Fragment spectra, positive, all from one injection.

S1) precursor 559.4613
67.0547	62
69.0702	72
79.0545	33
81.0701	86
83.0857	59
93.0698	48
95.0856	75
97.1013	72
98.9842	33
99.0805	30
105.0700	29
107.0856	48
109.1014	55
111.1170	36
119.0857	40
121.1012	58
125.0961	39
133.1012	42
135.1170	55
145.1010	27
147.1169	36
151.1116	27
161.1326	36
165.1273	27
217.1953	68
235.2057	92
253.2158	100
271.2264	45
Candidate ion formulas, none certain: C30H63N4O3S+ 0.08. By mass alone: 135.1170 C10H15+, 109.1014 C8H13+, 97.1013 C7H13+, 95.0856 C7H11+, 83.0857 C6H11+, 81.0701 C6H9+, 69.0702 C5H9+, 67.0547 C5H7+. RT 5.2 min.

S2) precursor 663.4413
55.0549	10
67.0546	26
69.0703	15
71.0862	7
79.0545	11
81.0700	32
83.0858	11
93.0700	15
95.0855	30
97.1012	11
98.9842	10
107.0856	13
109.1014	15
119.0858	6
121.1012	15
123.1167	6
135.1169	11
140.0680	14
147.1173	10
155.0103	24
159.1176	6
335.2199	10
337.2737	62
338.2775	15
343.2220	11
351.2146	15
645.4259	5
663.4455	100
By mass alone: 109.1014 C8H13+, 107.0856 C8H11+, 95.0855 C7H11+, 93.0700 C7H9+, 83.0858 C6H11+, 81.0700 C6H9+, 69.0703 C5H9+, 67.0546 C5H7+. RT 5.3 min.

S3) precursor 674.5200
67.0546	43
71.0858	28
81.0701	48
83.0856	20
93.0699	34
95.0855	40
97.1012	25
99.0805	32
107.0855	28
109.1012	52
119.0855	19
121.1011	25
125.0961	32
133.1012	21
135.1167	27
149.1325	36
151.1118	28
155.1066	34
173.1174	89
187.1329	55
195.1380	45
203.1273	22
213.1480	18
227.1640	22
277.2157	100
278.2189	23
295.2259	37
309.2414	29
Candidate ion formulas, none certain: C37H72NO9+ 0.43. By mass alone: 149.1325 C11H17+, 109.1012 C8H13+, 107.0855 C8H11+, 95.0855 C7H11+, 93.0699 C7H9+, 81.0701 C6H9+, 71.0858 C5H11+, 67.0546 C5H7+. RT 5.3 min.

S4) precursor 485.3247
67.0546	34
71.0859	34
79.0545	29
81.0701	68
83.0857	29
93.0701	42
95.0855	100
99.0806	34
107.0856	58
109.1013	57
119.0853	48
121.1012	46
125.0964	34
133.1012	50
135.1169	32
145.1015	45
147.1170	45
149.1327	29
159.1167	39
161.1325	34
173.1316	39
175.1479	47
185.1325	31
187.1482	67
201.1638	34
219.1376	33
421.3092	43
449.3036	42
Losses from the precursor: 2 H2O to 449.3036, CH2O2 + H2O to 421.3092. By mass alone: 147.1170 C11H15+, 145.1015 C11H13+, 119.0853 C9H11+, 109.1013 C8H13+, 107.0856 C8H11+, 95.0855 C7H11+, 93.0701 C7H9+, 81.0701 C6H9+. RT 5.2 min.

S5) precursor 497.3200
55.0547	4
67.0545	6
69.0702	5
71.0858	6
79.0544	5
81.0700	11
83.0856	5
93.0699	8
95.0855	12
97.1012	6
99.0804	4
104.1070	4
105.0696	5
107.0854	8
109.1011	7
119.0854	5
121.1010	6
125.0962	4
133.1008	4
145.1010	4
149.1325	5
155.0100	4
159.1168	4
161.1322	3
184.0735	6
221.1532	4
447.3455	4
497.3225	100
Candidate ion formulas, none certain: C26H45N2O7+ 0.10. By mass alone: 109.1011 C8H13+, 107.0854 C8H11+, 97.1012 C7H13+, 95.0855 C7H11+, 93.0699 C7H9+, 81.0700 C6H9+, 71.0858 C5H11+, 67.0545 C5H7+. RT 5.3 min.

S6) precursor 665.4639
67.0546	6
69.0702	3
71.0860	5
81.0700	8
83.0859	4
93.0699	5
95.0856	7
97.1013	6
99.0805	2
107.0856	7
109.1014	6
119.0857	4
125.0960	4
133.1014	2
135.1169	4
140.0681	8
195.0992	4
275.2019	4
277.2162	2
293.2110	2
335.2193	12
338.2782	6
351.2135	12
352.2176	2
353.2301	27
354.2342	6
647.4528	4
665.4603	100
Candidate ion formulas, none certain: C39H61N4O5+ 0.08. Losses from the precursor: H2O to 647.4528. By mass alone: 109.1014 C8H13+, 107.0856 C8H11+, 97.1013 C7H13+, 95.0856 C7H11+, 93.0699 C7H9+, 81.0700 C6H9+, 71.0860 C5H11+, 67.0546 C5H7+. RT 5.2 min.

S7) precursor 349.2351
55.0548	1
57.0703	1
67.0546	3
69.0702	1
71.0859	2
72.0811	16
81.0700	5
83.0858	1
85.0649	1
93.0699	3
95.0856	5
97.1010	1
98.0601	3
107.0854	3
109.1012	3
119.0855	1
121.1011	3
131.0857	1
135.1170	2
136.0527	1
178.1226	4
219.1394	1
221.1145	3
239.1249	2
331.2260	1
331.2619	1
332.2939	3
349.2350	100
Tentative composition C19H34NaO4+. This scan alone may not settle the call. RT 5.2 min.

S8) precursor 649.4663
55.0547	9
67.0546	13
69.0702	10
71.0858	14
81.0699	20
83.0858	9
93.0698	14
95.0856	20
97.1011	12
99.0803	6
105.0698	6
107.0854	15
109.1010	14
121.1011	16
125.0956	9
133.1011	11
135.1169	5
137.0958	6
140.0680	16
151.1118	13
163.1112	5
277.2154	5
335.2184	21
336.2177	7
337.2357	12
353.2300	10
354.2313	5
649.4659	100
Tentative composition C38H65O8+. This ion alone may not settle the call. RT 5.3 min.

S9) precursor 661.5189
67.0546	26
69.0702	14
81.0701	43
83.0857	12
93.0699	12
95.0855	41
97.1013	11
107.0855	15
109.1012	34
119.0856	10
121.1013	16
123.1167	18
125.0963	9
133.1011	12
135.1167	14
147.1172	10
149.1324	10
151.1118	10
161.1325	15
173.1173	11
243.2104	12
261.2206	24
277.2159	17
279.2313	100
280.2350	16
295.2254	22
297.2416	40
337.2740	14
Candidate ion formulas, none certain: C44H69O4+ 0.26; C37H74O7P+ 0.20. By mass alone: 161.1325 C12H17+, 123.1167 C9H15+, 109.1012 C8H13+, 107.0855 C8H11+, 95.0855 C7H11+, 81.0701 C6H9+, 69.0702 C5H9+, 67.0546 C5H7+. RT 5.2 min.

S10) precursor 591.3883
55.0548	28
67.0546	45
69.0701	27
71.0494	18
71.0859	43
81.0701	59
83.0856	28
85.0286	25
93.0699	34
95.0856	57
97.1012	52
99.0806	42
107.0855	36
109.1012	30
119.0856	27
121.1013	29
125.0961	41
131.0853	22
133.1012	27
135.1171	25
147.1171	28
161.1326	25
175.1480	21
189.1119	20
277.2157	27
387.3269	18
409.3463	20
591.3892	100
Candidate ion formulas, none certain: C34H55O8+ 0.38. By mass alone: 109.1012 C8H13+, 107.0855 C8H11+, 97.1012 C7H13+, 95.0856 C7H11+, 93.0699 C7H9+, 81.0701 C6H9+, 71.0859 C5H11+, 67.0546 C5H7+. RT 5.2 min.

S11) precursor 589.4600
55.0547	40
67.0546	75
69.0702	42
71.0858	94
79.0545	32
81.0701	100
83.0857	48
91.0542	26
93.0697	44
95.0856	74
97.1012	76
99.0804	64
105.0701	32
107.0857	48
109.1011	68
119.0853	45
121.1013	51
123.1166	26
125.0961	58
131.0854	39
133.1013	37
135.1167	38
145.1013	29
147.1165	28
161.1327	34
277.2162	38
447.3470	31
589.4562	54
Candidate ion formulas, none certain: C40H61O3+ 0.50; C33H66O6P+ 0.20. By mass alone: 109.1011 C8H13+, 107.0857 C8H11+, 97.1012 C7H13+, 95.0856 C7H11+, 83.0857 C6H11+, 81.0701 C6H9+, 71.0858 C5H11+, 67.0546 C5H7+. RT 5.2 min.

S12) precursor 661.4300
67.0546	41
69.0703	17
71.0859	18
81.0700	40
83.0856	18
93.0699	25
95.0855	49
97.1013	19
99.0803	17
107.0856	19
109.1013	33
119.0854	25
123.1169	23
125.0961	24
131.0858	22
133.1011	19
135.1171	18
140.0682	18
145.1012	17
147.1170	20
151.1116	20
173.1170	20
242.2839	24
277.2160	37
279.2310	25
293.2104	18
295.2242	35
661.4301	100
Tentative composition C38H61O9+. RT 5.3 min.

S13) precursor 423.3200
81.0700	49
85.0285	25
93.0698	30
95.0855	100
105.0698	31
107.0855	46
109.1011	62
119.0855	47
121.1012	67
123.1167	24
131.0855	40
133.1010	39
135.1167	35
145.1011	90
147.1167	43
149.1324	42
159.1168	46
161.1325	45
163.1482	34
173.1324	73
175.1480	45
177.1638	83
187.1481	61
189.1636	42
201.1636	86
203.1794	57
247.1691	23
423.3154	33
Candidate ion formulas, none certain: C24H43N2O4+ 0.40. By mass alone: 173.1324 C13H17+, 159.1168 C12H15+, 145.1011 C11H13+, 119.0855 C9H11+, 109.1011 C8H13+, 107.0855 C8H11+, 95.0855 C7H11+, 81.0700 C6H9+. RT 5.3 min.

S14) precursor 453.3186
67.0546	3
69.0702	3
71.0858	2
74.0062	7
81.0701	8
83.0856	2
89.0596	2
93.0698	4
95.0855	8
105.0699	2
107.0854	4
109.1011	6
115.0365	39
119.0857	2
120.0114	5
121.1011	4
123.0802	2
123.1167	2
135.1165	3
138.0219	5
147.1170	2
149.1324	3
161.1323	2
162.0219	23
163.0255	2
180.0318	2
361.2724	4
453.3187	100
Tentative composition C24H46NaO6+. RT 5.3 min.

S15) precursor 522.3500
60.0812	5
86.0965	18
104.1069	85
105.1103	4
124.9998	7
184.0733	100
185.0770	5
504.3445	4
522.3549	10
By mass alone: 104.1069 C5H14NO+, 86.0965 C5H12N+, 60.0812 C3H10N+. Possible markers: 104.1069 (choline). RT 5.2 min.

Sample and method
Source: Mus musculus
Acquired on: Q Exactive
Study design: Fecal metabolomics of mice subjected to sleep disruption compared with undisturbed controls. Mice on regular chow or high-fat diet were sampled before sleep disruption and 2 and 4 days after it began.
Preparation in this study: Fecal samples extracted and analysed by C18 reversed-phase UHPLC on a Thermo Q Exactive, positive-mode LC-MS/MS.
This injection: method: C18 RP UHPLC, Q Exactive, positive mode; latitude and longitude as deposited: 42.06 N, 87.67 W; medium: regular chow diet; treatment: sleep disruption; time: before sleep disruption; strain: C57BL/6N; material: feces
Dataset: ONR MouseStudy
Repository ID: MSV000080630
